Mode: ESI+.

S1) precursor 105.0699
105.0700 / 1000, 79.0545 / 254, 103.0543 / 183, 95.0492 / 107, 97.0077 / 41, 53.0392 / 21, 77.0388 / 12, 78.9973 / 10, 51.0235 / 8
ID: Composition C8H9+; not identified further. Retention 0.6 min.

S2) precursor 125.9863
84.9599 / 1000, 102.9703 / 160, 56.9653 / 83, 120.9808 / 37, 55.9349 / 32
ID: Probably not a sample metabolite as such: calcium adduct ion, CaC3H4NO2+. Confidence 0.65. Retention 1.2 min.

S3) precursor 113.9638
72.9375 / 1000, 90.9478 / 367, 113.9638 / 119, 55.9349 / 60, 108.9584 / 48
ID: Likely inorganic or metal-containing ion. Confidence 0.80. Retention 1.1 min.

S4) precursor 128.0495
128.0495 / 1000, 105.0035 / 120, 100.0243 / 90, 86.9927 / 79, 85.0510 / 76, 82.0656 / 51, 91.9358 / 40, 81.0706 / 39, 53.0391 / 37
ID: Tentative composition C9H6N+. Another ion of the same compound would help confirm this. Retention 1.1 min.

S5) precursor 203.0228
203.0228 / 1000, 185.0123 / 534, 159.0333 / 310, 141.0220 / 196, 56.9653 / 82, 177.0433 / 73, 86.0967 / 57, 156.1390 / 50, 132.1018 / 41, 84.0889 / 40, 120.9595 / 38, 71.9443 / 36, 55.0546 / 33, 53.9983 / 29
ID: Probably not a sample metabolite as such: calcium adduct ion, CaC6H11O5+. Confidence 0.80. Retention 0.7 min.

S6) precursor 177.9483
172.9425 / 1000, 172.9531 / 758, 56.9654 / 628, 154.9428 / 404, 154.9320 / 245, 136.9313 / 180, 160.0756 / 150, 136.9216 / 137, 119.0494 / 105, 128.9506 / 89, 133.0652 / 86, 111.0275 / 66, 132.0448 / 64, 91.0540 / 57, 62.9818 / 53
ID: Likely inorganic or metal-containing ion. Confidence 0.80. Retention 0.6 min.

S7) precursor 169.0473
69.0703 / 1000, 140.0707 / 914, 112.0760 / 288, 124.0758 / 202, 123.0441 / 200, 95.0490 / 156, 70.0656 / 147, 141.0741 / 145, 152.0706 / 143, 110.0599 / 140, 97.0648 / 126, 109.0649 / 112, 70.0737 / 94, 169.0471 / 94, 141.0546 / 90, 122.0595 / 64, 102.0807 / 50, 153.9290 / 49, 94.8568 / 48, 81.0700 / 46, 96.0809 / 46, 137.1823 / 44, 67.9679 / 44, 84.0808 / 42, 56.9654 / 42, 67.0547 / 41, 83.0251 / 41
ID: Fragments with one fitting formula: 97.0648 C6H9O+, 69.0703 C5H9+. Retention 0.7 min.

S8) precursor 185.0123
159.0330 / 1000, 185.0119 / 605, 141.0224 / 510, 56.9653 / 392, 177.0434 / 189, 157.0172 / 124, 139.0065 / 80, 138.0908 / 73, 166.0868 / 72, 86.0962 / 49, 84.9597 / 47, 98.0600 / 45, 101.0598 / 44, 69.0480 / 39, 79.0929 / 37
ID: Probably not a sample metabolite as such: calcium adduct ion, CaC6H9O4+. Confidence 0.71. Retention 0.7 min.

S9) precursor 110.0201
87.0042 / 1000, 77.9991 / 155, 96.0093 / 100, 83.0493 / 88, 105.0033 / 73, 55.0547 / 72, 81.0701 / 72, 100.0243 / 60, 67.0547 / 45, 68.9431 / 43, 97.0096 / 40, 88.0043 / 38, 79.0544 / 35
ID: Probably not a sample metabolite as such: magnesium adduct ion, MgC2H4N3O+. This scan alone may not settle the call. Confidence 0.89. Retention 0.7 min.

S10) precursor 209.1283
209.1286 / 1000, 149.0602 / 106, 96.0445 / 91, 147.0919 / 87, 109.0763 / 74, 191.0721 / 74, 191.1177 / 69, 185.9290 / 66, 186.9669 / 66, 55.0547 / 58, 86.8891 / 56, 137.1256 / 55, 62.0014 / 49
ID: Tentative composition C11H17N2O2+. Confidence 0.73. Retention 1.1 min.
Peak assignments: m/z 55.0547 C4H7+; m/z 96.0445 C5H6NO+; m/z 109.0763 C6H9N2+; m/z 147.0919 C9H11N2+ (loss of C2H6O2); m/z 149.0602 C9H9O2+ (loss of C2H8N2); m/z 191.1177 C11H15N2O+ (loss of H2O); m/z 209.1286 precursor

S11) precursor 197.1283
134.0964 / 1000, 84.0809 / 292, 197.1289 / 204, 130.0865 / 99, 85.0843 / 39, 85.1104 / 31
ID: [M+H]+ of C10H16N2O2, probably alpha-Amino-1H-pyrrole-1-hexanoic acid, NC(CCCCn1cccc1)C(=O)O. Likely class: Carboxylic acids and derivatives. Confidence 0.72. Retention 1.2 min.
Ranked candidates for C10H16N2O2 [M+H]+: alpha-Amino-1H-pyrrole-1-hexanoic acid, NC(CCCCn1cccc1)C(=O)O 0.72; none of these 0.28
Peak assignments: m/z 84.0809 C5H10N+; m/z 130.0865 C6H12NO2+ (piece *CCCCC(N)C(=O)O); m/z 134.0964 C9H12N+ (loss of CH5NO2); m/z 197.1289 precursor

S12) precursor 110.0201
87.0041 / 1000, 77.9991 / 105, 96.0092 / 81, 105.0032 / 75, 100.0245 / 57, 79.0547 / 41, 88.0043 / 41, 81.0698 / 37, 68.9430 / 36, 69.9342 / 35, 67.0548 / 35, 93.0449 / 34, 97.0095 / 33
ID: Probably not a sample metabolite as such: magnesium adduct ion, MgC2H4N3O+. This scan alone may not settle the call. Confidence 0.89. Retention 1.3 min.

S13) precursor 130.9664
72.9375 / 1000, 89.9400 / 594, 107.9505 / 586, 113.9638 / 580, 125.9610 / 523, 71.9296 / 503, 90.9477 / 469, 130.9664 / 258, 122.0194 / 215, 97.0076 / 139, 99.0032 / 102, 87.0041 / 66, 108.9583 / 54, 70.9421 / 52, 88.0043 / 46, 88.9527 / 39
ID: Likely inorganic or metal-containing ion. Confidence 0.80. Retention 1.1 min.

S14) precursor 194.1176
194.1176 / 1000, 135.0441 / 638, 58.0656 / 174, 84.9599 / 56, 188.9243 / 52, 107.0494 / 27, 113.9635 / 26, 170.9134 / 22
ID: Tentatively (4-carboxyphenyl)methyl-trimethylazanium, C[N+](C)(C)Cc1ccc(C(=O)O)cc1 (C11H16NO2, [M]+). Confidence 0.56. Retention 1.1 min.
Ranked candidates for C11H16NO2 [M]+: (4-carboxyphenyl)methyl-trimethylazanium, C[N+](C)(C)Cc1ccc(C(=O)O)cc1 0.56; (3-carboxyphenyl)methyl-trimethylazanium, C[N+](C)(C)Cc1cccc(C(=O)O)c1 0.06; none of these 0.38
Peak assignments: m/z 58.0656 C3H8N+; m/z 107.0494 C7H7O+ (loss of C4H9NO); m/z 135.0441 C8H7O2+ (loss of C3H9N); m/z 194.1176 precursor

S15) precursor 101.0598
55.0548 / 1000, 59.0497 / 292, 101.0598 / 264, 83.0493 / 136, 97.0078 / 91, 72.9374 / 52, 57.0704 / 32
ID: Tentatively 5-valerolactone, O=C1CCCCO1 (C5H8O2, [M+H]+). Confidence 0.64. Retention 0.7 min.
Ranked candidates for C5H8O2 [M+H]+: 5-valerolactone, O=C1CCCCO1 0.64; Gamma-Valerolactone, CC1CCC(=O)O1 0.05; none of these 0.31
Peak assignments: m/z 55.0548 C4H7+ (loss of CH2O2); m/z 59.0497 C3H7O+ (loss of C2H2O); m/z 83.0493 C5H7O+ (loss of H2O); m/z 101.0598 precursor

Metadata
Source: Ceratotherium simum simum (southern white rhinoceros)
Acquired on: Q Exactive
Sample metadata: method: C18 reverse phase, positive ESI, Q Exactive; material: feces; extract: methanol-water (1:1); sex: female; health: healthy; latitude and longitude as deposited: 32.88 N, 117.23 W; setting: zoo
Data set: SD Zoo - Rhino fecal samples 2019
